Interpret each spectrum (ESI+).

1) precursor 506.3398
89.0598 58
133.0861 23
265.0627 276 C13H14O4P+
321.1255 523 C17H22O4P+
377.1881 999 C21H30O4P+
433.2506 486 C25H38O4P+
489.3133 259 C29H46O4P+
-> [M+NH4]+ of C29H45O4P; best candidate, uncertain: bis(2,4-ditert-butylphenyl) methyl phosphate, COP(=O)(Oc1ccc(C(C)(C)C)cc1C(C)(C)C)Oc1ccc(C(C)(C)C)cc1C(C)(C)C. Confidence 0.64. Retention time: 725 s.
Structure candidates for C29H45O4P [M+NH4]+, most likely first: bis(2,4-ditert-butylphenyl) methyl phosphate, COP(=O)(Oc1ccc(C(C)(C)C)cc1C(C)(C)C)Oc1ccc(C(C)(C)C)cc1C(C)(C)C, p=64% | other, p=36%

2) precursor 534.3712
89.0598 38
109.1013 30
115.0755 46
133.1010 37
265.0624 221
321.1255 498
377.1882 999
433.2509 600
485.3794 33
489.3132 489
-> Mass differences fit C2H7N to 489.3132. Tentative formulas, best first: C31H53NO4P+ 0.18. Retention time: 725 s.

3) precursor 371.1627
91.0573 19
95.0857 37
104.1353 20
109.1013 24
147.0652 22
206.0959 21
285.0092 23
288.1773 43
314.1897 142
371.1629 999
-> Reads as siloxane background ion. This scan alone may not settle the call. Confidence 0.93. Retention time: 734 s.

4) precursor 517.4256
81.0701 141 C6H9+
83.0858 146 C6H11+
85.1013 813 C6H13+
95.0856 184 C7H11+
109.1014 162 C8H13+
149.0235 999 C8H5O3+
264.2407 159
299.2582 188 C18H35O3+
300.2624 346
314.2774 153
-> Tentative composition C33H57O4+. This ion alone may not settle the call. Confidence 0.67. Retention time: 751 s.

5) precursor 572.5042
81.0701 99 C6H9+
93.0699 156 C7H9+
95.0856 106 C7H11+
119.0855 120 C9H11+
136.1121 139 C9H14N+
137.0963 94 C9H13O+
137.1324 81 C10H17+
154.1228 999 C9H16NO+
282.2798 105 C18H36NO+
418.3669 119
-> Tentative composition C37H66NO3+. Confidence 0.53. Retention time: 761 s.

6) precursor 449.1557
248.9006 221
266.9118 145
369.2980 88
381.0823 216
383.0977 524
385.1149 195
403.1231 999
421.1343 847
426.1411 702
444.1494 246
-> No confident match or formula. Retention time: 790 s.

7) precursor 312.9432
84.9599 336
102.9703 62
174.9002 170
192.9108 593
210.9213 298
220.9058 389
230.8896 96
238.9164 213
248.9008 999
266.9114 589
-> Reads as inorganic or metal-containing ion. Confidence 0.80. Retention time: 792 s.

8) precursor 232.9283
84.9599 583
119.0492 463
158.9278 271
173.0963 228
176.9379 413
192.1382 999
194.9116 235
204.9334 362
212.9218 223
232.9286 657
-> Reads as inorganic or metal-containing ion. This scan alone may not settle the call. Confidence 0.78. Retention time: 794 s.

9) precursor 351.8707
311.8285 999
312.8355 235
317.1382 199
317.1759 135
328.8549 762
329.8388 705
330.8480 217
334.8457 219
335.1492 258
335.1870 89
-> Reads as inorganic or metal-containing ion. Confidence 0.80. Retention time: 800 s.

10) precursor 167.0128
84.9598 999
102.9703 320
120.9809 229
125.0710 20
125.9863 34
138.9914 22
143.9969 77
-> Reads as inorganic or metal-containing ion. Confidence 0.80. Retention time: 802 s.

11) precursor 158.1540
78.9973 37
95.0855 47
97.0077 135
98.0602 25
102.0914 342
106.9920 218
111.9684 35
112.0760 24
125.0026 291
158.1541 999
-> Likely formula C9H19NO ([M+H]+, ion C9H20NO+). Retention time: 810 s.

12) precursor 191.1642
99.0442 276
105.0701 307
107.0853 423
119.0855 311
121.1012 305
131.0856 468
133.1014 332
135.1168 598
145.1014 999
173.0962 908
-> Tentative composition C10H23O3+. This scan alone may not settle the call. Retention time: 820 s.

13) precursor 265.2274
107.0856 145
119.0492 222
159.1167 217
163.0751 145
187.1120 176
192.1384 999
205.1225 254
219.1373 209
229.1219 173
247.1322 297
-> Tentative composition C16H29N2O+. The call may need more than this one scan. Retention time: 820 s.

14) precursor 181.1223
93.0699 260 C7H9+
107.0855 344 C8H11+
111.9684 260
121.0650 192 C8H9O+
121.1012 549 C9H13+
135.0806 238 C9H11O+
135.1167 342 C10H15+
139.0753 177 C8H11O2+
163.1118 311 C11H15O+
181.1220 999 C11H17O2+ precursor
-> [M+H]+ of C11H16O2, probably Dihydroactinidiolide, CC1(C)CCCC2(C)OC(=O)C=C12. Likely class: Benzofurans. Confidence 0.78. Retention time: 823 s.
Structure candidates for C11H16O2 [M+H]+, most likely first: Dihydroactinidiolide, CC1(C)CCCC2(C)OC(=O)C=C12, p=78% | other, p=22%

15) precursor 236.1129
101.0599 32
102.0634 25
117.0547 30
159.0654 999 C7H11O4+
176.0705 26
176.1073 27
190.1234 30
218.0823 33
218.1177 44
219.0473 25
-> [M+NH4]+ of C9H14O6, probably triacetin, CC(=O)OCC(COC(C)=O)OC(C)=O. Confidence 0.78. Retention time: 834 s.
Structure candidates for C9H14O6 [M+NH4]+, most likely first: triacetin, CC(=O)OCC(COC(C)=O)OC(C)=O, p=78% | 1,1-diacetyloxypropan-2-yl acetate, CC(=O)OC(C)C(OC(C)=O)OC(C)=O, p=4% | other, p=18%

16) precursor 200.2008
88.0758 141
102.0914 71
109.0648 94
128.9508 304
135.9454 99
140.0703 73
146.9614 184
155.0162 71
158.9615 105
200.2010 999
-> Tentative composition C12H26NO+. Retention time: 857 s.

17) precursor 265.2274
119.0492 244 C8H7O+
119.0853 245 C9H11+
145.1014 248 C11H13+
159.1172 363
187.1124 267
192.1382 999 C12H18NO+
201.1273 270
205.1222 342
219.1377 384
247.1327 480
-> Tentative composition C16H29N2O+. The call may need more than this one scan. Confidence 0.73. Retention time: 859 s.

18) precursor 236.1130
81.0704 26
95.0492 28
101.0598 32
117.0549 37
147.0652 38
159.0654 999 C7H11O4+
190.0869 38
190.1222 31
218.0804 57
218.1165 52
-> [M+NH4]+ of C9H14O6, probably triacetin, CC(=O)OCC(COC(C)=O)OC(C)=O. Confidence 0.76. Retention time: 866 s.
Structure candidates for C9H14O6 [M+NH4]+, most likely first: triacetin, CC(=O)OCC(COC(C)=O)OC(C)=O, p=76% | 1,1-diacetyloxypropan-2-yl acetate, CC(=O)OC(C)C(OC(C)=O)OC(C)=O, p=6% | other, p=18%

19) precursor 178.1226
83.0857 96 C6H11+
91.0543 90 C7H7+
97.1013 113 C7H13+
105.0336 216 C7H5O+
119.0492 252 C8H7O+
122.0599 54 C7H8NO+
125.0963 59 C8H13O+
149.0233 79
150.0268 339
178.1226 999 C11H16NO+ precursor
-> Likely formula C11H15NO ([M+H]+, ion C11H16NO+). Confidence 0.96. Retention time: 880 s.

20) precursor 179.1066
91.0542 246 C7H7+
105.0699 292 C8H9+
119.0856 428 C9H11+
133.0651 354 C9H9O+
133.1013 626 C10H13+
137.0962 238 C9H13O+
151.0747 243 C9H11O2+
161.0597 342
161.0962 526 C11H13O+
179.1054 999 C11H15O2+ precursor
-> Likely formula C11H14O2 ([M+H]+, ion C11H15O2+). Confidence 0.75. Retention time: 886 s.
Structure candidates, most likely first: Loliolide, CC1(C)CC(O)CC2(C)OC(=O)C=C12 as [M+H-H2O]+, p=19% | 4a,7-dimethyl-6,8a-dihydro-5H-chromen-2-one, CC1=CC2OC(=O)C=CC2(C)CC1 as [M+H]+, p=4% | other, p=77%

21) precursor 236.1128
101.0600 36
111.0442 35
126.0551 29
129.0548 49 C6H9O3+
159.0653 999 C7H11O4+
190.0870 46
190.1229 56
218.0824 48
218.1169 68
219.1017 27
-> [M+NH4]+ of C9H14O6, probably triacetin, CC(=O)OCC(COC(C)=O)OC(C)=O. Confidence 0.76. Retention time: 900 s.
Structure candidates for C9H14O6 [M+NH4]+, most likely first: triacetin, CC(=O)OCC(COC(C)=O)OC(C)=O, p=76% | 1,1-diacetyloxypropan-2-yl acetate, CC(=O)OC(C)C(OC(C)=O)OC(C)=O, p=6% | other, p=18%

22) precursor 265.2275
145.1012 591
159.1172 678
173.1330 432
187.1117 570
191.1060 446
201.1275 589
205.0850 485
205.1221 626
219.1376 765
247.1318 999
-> Tentative composition C16H29N2O+. The call may need more than this one scan. Much of the strong signal is not assigned to this ion. Retention time: 900 s.

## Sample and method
Source given for the study: environmental samples
MS platform: Q Exactive
Preparation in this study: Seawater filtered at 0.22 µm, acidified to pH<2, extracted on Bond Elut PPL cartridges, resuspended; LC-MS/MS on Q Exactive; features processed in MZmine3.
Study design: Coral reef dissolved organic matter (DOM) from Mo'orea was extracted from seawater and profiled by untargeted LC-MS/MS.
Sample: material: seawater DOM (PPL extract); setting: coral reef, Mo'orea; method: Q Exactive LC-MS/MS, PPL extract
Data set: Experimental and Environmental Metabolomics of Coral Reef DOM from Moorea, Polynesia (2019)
